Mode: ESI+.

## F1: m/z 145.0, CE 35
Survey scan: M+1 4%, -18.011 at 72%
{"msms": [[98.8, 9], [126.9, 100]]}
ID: Tentative composition C6H9O4+. The call may need more than this one scan. tR 52.6 min.

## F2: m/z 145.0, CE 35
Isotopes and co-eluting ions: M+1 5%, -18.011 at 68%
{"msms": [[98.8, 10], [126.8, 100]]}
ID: Tentative composition C6H9O4+. The call may need more than this one scan. tR 50.8 min.

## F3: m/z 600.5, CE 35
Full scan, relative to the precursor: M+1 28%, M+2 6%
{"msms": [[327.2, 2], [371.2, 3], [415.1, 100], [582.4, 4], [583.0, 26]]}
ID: Tentative composition C30H66NO10+. The call may need more than this one scan. tR 52.9 min.

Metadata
Source given for the study: Solanum lycopersicum
MS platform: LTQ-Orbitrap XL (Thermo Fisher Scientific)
Sample: tissue: fruit; isolate: KTP001; dev stage: stage 4 fruit; organism: Solanum lycopersicum
Study: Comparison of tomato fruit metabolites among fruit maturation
